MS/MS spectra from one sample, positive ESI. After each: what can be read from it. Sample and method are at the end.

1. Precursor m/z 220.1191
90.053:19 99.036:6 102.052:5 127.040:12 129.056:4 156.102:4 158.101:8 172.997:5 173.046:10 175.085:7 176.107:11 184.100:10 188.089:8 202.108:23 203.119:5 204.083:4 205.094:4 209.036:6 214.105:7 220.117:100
Ion C9H18NO5+, likely [M+H]+ of C9H17NO5; structure open. RT 1.1 min.

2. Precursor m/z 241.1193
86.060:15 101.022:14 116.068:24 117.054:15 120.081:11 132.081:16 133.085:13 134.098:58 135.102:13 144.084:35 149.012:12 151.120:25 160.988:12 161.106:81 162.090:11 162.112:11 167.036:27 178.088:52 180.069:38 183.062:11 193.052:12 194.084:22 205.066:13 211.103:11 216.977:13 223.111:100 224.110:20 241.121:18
Ion formula probably C11H17N2O4+. This scan alone may not settle the call. RT 1.2 min.

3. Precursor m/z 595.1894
87.044:10[C4H7O2+] 127.039:68[C6H7O3+] 137.047:28 142.029:11 162.023:16 165.056:13[C9H9O3+] 167.031:24 208.060:13 211.062:20[C10H11O5+] 220.103:10 223.064:10 238.073:16 241.072:31[C11H13O6+] 252.087:21 253.071:23[C12H13O6+] 269.059:17 270.097:23 271.083:100[C12H15O7+] 272.088:20 272.114:12 274.067:11 274.091:15 289.097:27 310.134:11[C23H18O+•] 311.078:15[C14H15O8+] 328.135:18 433.133:57[C18H25O12+] 578.181:15[C24H34O16+•]
Ion formula probably C24H35O17+. This scan alone may not settle the call. Estimated probability 0.74. RT 1.1 min.

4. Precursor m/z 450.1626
97.033:12 127.040:70[C6H7O3+] 152.075:15 153.054:19[C8H9O3+] 163.061:16[C6H11O5+] 165.049:22 169.052:15[C11H7NO+•] 193.048:24 204.076:13 207.066:15[C11H11O4+] 210.113:12[C11H16NO3+] 211.061:17[C10H11O5+] 225.077:23[C11H13O5+] 227.106:16[C15H15O2+] 235.064:30[C15H9NO2+•] 253.069:44 271.081:100[C12H15O7+] 272.083:20 285.898:13 304.168:12 318.141:13[C10H24NO10+] 323.995:13 326.060:13 433.128:32 434.131:15 448.097:20 448.144:43 450.166:17[precursor]
Ion formula probably C18H28NO12+. This ion alone may not settle the call. Estimated probability 0.58. RT 1.2 min.

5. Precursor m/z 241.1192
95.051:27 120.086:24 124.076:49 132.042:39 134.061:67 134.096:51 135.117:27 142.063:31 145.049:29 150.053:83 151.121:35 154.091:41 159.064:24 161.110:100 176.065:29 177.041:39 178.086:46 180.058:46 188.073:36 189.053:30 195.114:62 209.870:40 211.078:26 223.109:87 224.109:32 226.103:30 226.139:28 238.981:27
Ion formula probably C11H17N2O4+. This scan alone may not settle the call. RT 1.1 min.

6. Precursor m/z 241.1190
80.050:16[C5H6N+] 101.022:12 108.048:12 115.037:9 120.080:20 122.064:7 132.078:18 134.059:14 134.098:52[C9H12N+] 136.080:11 146.062:9 151.061:12 161.052:7 161.107:83[C10H13N2+] 162.092:9[C10H12NO+] 167.035:17[C8H7O4+] 176.077:8 178.086:34[C10H12NO2+] 179.089:8 180.063:33 192.062:9 206.079:12 209.104:8 219.060:12 222.074:14 223.082:12 223.109:100[C11H15N2O3+] 241.121:28[precursor]
Ion formula probably C11H17N2O4+. Estimated probability 0.81. RT 1.2 min.
Chance of each structure for C11H16N2O4 [M+H]+: 32% 1-(L-norvalin-5-yl)pyrraline, NC(CCCn1c(C=O)ccc1CO)C(=O)O; 68% none of these

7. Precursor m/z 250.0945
136.062:96[C5H6N5+] 137.063:7 250.095:100[precursor]
Ion C10H12N5O3+, likely [M+H]+ of C10H11N5O3; structure open. This scan alone may not settle the call. Estimated probability 0.78. RT 1.1 min.
Chance of each structure for C10H11N5O3 [M+H]+: 9% Nc1ncnc2c1ncn2C1OC(CO)C=C1O; 5% Nc1ncnc2c1ncn2C1C=C(O)C(CO)O1 (in silico); 3% Nc1ncnc2c1ncn2C1OC(CO)C2OC21; 83% none of these

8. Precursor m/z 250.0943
119.034:4[C5H3N4+] 136.062:77[C5H6N5+] 137.065:6 208.084:2 232.085:2 234.097:2 250.093:100[precursor]
Composition C10H12N5O3+; not identified further. Estimated probability 1.00. RT 1.2 min.
Chance of each structure: 30% Adenosine, Nc1ncnc2c1ncn2C1OC(CO)C(O)C1O as [M+H-H2O]+; 7% Nc1ncnc2c1ncn2C1OC(CO)=CC1O as [M+H]+; 5% 5-(6-aminopurin-9-yl)-3-hydroxyoxolane-2-carbaldehyde, Nc1ncnc2c1ncn2C1CC(O)C(C=O)O1 as [M+H]+; 58% none of these

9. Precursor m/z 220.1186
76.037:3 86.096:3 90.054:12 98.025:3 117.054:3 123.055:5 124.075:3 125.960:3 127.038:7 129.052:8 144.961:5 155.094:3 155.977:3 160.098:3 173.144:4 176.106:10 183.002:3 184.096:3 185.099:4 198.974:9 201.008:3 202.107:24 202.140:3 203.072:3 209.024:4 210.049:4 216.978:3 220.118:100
Ion formula probably C9H18NO5+. RT 1.2 min.

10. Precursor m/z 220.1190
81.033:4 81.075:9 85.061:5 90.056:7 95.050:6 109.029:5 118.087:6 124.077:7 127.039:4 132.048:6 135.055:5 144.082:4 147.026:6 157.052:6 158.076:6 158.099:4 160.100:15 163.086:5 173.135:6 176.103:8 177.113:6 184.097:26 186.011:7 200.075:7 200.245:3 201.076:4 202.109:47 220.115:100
Precursor loses H2O to 202.109, 2 H2O to 184.097, HNCO to 177.113. Low-mass fragments fit 118.087 C5H12NO2+, 90.056 C3H8NO2+. No confident formula. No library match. RT 1.1 min.

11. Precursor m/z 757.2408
127.040:17[C6H7O3+] 139.040:8[C7H7O3+] 165.059:14 193.051:6[C10H9O4+] 211.063:10 225.079:24 235.064:15 241.068:14 242.076:9 243.088:11[C11H15O6+] 253.073:19[C12H13O6+] 271.082:100[C12H15O7+] 272.084:22 289.098:12 292.119:16 310.128:19 311.126:10[C19H19O4+] 325.116:14[C12H21O10+] 326.116:10[C19H18O5+•] 327.135:9 328.136:21 381.197:6 432.164:10 433.133:41[C18H25O12+] 434.135:8 454.163:6 509.144:6 513.172:6
Ion formula probably C30H45O22+. Estimated probability 0.57. RT 1.2 min.

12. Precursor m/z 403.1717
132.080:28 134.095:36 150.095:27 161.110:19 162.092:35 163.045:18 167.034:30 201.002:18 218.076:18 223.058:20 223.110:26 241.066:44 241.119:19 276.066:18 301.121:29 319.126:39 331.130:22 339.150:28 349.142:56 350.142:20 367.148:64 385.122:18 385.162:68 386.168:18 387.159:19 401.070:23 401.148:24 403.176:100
Precursor loses H2O to 385.162, 3 H2O to 349.142, C6H10O5 to 241.119, C6H12O6 to 223.110. No confident formula. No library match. RT 1.2 min.

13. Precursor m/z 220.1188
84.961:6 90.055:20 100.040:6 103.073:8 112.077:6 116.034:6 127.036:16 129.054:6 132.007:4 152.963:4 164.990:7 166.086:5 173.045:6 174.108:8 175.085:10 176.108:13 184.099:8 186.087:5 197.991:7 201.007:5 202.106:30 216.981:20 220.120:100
Ion C9H18NO5+, likely [M+H]+ of C9H17NO5; structure open. RT 1.2 min.

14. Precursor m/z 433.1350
85.027:5[C4H5O2+] 127.039:33[C6H7O3+] 139.040:3 145.051:8[C6H9O4+] 165.056:16[C9H9O3+] 167.037:3 179.049:12[C13H7O+] 179.069:3 181.047:5 183.064:6[C9H11O4+] 193.050:3 195.066:5[C10H11O4+] 207.067:9[C11H11O4+] 211.060:4 225.078:12[C11H13O5+] 235.063:13 241.073:5 243.091:7 250.092:4 252.088:8 253.071:14[C12H13O6+] 270.099:9 271.082:100[C12H15O7+] 272.087:10 299.099:4 308.093:12 349.098:5 433.136:5[precursor]
Ion C18H25O12+, likely [M+H]+ of C18H24O12; structure open. Estimated probability 0.74. RT 1.1 min.

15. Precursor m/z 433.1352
85.027:6 127.039:55[C6H7O3+] 128.043:12 136.058:5 145.051:10[C6H9O4+] 153.055:7[C8H9O3+] 162.026:9 165.055:12[C9H9O3+] 167.034:9[C8H7O4+] 179.051:17[C13H7O+] 183.066:6[C9H11O4+] 193.050:13[C10H9O4+] 224.093:6 225.078:20 235.061:14[C12H11O5+] 241.071:12[C11H13O6+] 243.088:10[C11H15O6+] 250.098:12[C17H14O2+•] 251.097:7 252.087:13 253.071:25[C12H13O6+] 270.099:24 271.081:100[C12H15O7+] 271.119:6[C13H19O6+] 272.086:6 308.097:8 431.193:12 433.139:7[precursor]
Ion C18H25O12+, likely [M+H]+ of C18H24O12; structure open. Estimated probability 0.72. RT 1.1 min.

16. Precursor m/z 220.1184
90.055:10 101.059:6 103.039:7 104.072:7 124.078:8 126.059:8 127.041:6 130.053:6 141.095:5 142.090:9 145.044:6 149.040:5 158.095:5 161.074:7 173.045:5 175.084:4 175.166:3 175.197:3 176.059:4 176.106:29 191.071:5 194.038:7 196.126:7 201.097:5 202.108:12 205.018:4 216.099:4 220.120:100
Ion formula probably C9H18NO5+. RT 1.1 min.

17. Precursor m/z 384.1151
127.037:5 130.048:6 136.062:13 148.057:9 162.078:16[C7H8N5+] 178.087:7[C10H12NO2+] 188.007:5 188.062:11 192.051:9 207.052:6 214.118:6 234.063:18 241.069:7[C6H13N2O8+] 250.097:8 252.075:100 253.077:13 255.147:5 274.183:5 312.039:6 313.103:7[C13H17N2O7+] 317.067:6 320.107:7 336.172:5 364.115:6 365.116:8 366.116:7 382.147:11 384.117:86[precursor]
[M+H]+ of C14H17N5O8, probably S-N6-succinyladenosine, O=C(O)CC(Nc1ncnc2c1ncn2C1OC(CO)C(O)C1O)C(=O)O. Estimated probability 0.83. RT 1.2 min.
Chance of each structure for C14H17N5O8 [M+H]+: 83% S-N6-succinyladenosine, O=C(O)CC(Nc1ncnc2c1ncn2C1OC(CO)C(O)C1O)C(=O)O; 17% none of these

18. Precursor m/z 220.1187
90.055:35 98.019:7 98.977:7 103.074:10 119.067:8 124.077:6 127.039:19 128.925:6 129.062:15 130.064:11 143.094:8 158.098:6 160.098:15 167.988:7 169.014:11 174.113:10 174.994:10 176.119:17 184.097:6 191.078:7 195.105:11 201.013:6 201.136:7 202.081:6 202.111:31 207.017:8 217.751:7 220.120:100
Tentatively pantothenic acid, CC(C)(CO)C(O)C(=O)NCCC(=O)O (C9H17NO5, [M+H]+). RT 1.2 min.

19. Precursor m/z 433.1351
85.029:6[C4H5O2+] 123.044:4 127.039:36[C6H7O3+] 141.061:3 145.049:4 165.055:13[C9H9O3+] 169.050:5[C8H9O4+] 179.050:11[C13H7O+] 179.069:5[C10H11O3+] 181.078:3 183.066:8[C9H11O4+] 193.050:4 207.065:8[C11H11O4+] 211.064:5 213.083:3 225.082:7 235.059:10 243.087:15[C11H15O6+] 250.100:6 252.089:4 253.072:21[C12H13O6+] 254.079:4 271.083:100[C12H15O7+] 272.088:7 299.100:4[C10H19O10+] 305.085:3 308.092:8 433.135:8[precursor]
Ion C18H25O12+, likely [M+H]+ of C18H24O12; structure open. Estimated probability 0.74. RT 1.2 min.

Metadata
Species: Mus musculus
Instrument: maXis
Treatment: saline, Streptococcus
Material: liver
Project: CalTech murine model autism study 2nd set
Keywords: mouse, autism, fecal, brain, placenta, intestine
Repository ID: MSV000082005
